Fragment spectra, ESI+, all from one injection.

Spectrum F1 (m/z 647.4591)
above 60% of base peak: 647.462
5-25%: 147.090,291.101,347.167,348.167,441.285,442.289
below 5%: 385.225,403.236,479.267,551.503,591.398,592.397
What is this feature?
Ion formula C42H64O3P+; adduct and structure open. This scan alone may not settle the call. tR 7.7 min.

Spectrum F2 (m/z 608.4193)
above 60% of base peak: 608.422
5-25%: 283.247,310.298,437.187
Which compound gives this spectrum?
Ion formula probably C31H64NO6P2+. This scan alone may not settle the call. tR 7.9 min.

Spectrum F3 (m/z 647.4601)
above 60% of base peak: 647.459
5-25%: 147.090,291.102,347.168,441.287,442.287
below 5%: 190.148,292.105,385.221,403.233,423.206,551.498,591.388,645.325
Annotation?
Ion formula C42H64O3P+; adduct and structure open. This scan alone may not settle the call. tR 7.6 min.

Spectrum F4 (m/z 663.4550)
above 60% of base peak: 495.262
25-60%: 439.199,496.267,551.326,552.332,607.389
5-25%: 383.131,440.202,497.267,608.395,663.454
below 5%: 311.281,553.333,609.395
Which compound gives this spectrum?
Ion formula C42H64O4P+; adduct and structure open. This scan alone may not settle the call. tR 8.3 min.

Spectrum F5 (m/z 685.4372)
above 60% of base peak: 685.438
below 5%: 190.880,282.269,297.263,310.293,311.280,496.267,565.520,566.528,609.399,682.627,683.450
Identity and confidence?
Ion formula probably C37H67O7P2+. This scan alone may not settle the call. tR 7.4 min.

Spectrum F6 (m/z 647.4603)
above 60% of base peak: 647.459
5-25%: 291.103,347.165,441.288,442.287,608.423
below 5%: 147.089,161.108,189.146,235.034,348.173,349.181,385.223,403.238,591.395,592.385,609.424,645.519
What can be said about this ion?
Mass differences fit C4H8 to 591.395. Fragments with one fitting formula: 161.108 C10H13N2+. tR 7.9 min.

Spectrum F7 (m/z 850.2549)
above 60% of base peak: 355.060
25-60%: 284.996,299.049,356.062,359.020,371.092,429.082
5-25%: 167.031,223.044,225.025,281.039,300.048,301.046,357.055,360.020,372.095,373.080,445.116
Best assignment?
Ion formula probably C42H44NO18+. This ion alone may not settle the call. tR 7.6 min.
Assigned peaks: 445.116 C25H19NO7+•; 429.082 C21H17O10+; 371.092 C23H15O5+; 360.020 C12H10NO12+; 284.996 C6H7NO12+•; 225.025 C6H9O9+; 223.044 C7H11O8+

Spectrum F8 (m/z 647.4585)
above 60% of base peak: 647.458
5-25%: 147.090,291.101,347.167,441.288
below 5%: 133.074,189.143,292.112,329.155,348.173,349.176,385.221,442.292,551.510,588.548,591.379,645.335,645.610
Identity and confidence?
Ion formula C42H64O3P+; adduct and structure open. This scan alone may not settle the call. tR 7.6 min.

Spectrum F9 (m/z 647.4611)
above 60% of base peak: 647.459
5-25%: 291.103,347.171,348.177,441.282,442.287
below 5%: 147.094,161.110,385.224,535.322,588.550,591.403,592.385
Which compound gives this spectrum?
Ion formula C42H64O3P+; adduct and structure open. This scan alone may not settle the call. tR 7.6 min.

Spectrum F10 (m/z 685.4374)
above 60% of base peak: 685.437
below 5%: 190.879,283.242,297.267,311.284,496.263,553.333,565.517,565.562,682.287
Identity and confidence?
Ion formula probably C37H67O7P2+. This scan alone may not settle the call. tR 7.3 min.

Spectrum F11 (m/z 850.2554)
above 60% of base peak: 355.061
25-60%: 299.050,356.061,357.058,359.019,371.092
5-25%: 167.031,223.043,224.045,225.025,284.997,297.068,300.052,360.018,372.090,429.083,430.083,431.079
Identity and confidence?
Ion formula probably C42H44NO18+. This ion alone may not settle the call. tR 7.7 min.
Assigned peaks: 430.083 C13H20NO15+; 429.083 C24H15NO7+•; 371.092 C23H15O5+; 360.018 C12H10NO12+; 284.997 C6H7NO12+•; 225.025 C6H9O9+

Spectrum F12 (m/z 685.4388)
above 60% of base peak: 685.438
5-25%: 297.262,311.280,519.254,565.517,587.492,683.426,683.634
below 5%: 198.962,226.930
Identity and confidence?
Ion formula probably C42H63NaO4P+. This ion alone may not settle the call. tR 8.2 min.

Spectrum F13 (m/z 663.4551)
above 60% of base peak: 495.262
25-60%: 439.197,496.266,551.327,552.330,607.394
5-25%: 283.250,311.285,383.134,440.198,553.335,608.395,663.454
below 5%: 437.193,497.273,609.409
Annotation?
Ion formula C42H64O4P+; adduct and structure open. This scan alone may not settle the call. tR 8.3 min.

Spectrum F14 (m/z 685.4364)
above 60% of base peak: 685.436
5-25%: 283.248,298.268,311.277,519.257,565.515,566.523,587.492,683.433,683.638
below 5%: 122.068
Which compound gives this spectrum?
Ion formula C42H63NaO4P+; adduct and structure open. This ion alone may not settle the call. tR 8.2 min.

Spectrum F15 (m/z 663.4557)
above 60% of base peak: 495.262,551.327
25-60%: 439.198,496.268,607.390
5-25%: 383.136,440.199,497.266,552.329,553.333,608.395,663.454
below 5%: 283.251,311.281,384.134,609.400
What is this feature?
Ion formula C42H64O4P+; adduct and structure open. This scan alone may not settle the call. tR 8.3 min.

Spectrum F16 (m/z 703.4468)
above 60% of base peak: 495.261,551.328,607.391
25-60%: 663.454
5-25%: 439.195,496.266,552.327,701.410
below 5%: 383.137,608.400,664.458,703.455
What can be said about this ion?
Ion formula probably C42H65NaO5P+. tR 8.5 min.
Assigned peaks: 703.455 C42H65NaO5P+ precursor; 663.454 C42H64O4P+ loss of HNaO

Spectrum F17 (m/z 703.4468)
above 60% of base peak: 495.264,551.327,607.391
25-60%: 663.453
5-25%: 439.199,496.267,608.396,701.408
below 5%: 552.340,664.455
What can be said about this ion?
Ion formula probably C42H65NaO5P+. tR 8.4 min.
Assigned peaks: 607.391 C38H56O4P+ loss of C4H9NaO; 495.264 C28H41NaO4P+

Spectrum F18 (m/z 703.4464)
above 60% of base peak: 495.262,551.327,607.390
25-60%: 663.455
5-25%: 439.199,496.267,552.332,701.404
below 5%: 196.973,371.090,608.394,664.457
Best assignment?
Ion formula probably C42H65NaO5P+. tR 8.5 min.
Assigned peaks: 663.455 C42H64O4P+ loss of HNaO; 495.262 C28H41NaO4P+

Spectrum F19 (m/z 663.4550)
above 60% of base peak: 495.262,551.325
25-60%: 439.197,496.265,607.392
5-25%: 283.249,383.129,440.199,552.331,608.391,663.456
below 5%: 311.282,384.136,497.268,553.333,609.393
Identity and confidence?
Ion formula C42H64O4P+; adduct and structure open. This scan alone may not settle the call. tR 7.3 min.

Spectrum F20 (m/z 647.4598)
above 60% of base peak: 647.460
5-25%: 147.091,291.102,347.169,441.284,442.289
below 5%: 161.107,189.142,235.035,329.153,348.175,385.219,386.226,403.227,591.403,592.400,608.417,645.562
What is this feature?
Ion formula probably C42H64O3P+. The call may need more than this one scan. tR 8.0 min.

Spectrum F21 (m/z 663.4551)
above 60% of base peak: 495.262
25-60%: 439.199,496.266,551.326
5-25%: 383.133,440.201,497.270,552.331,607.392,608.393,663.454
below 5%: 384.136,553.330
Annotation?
Ion formula C42H64O4P+; adduct and structure open. This scan alone may not settle the call. tR 8.4 min.

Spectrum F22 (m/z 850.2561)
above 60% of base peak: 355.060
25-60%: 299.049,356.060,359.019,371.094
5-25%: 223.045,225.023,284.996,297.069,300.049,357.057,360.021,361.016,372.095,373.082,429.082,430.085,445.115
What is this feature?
Ion formula probably C42H44NO18+. This ion alone may not settle the call. tR 7.6 min.
Assigned peaks: 445.115 C25H19NO7+•; 429.082 C21H17O10+; 356.060 C14H14NO10+; 284.996 C6H7NO12+•; 225.023 C6H9O9+; 223.045 C7H11O8+

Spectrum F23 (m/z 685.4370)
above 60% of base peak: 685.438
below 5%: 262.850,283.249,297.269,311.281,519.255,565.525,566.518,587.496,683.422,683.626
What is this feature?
Ion formula C42H63NaO4P+; adduct and structure open. This ion alone may not settle the call. tR 8.2 min.

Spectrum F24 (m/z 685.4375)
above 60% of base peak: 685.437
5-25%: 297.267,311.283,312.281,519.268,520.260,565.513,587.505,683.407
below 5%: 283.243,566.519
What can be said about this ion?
Ion formula C42H63NaO4P+; adduct and structure open. This ion alone may not settle the call. tR 8.0 min.

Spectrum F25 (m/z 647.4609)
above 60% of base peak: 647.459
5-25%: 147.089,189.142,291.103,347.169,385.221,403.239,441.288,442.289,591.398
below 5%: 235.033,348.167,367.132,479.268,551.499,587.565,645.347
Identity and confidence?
Ion formula probably C42H64O3P+. This scan alone may not settle the call. tR 7.7 min.

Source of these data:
Sample origin: Staphylococcus sp.
Mass spectrometer: impact HD
Study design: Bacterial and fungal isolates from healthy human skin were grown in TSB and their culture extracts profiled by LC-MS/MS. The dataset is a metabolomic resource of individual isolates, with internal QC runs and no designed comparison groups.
Run details: setting: human skin isolate; material: culture extract of skin isolate; extract: SPE HLB, 100% MeOH elution; medium: TSB
Project: Human Skin Microbiome Isolates
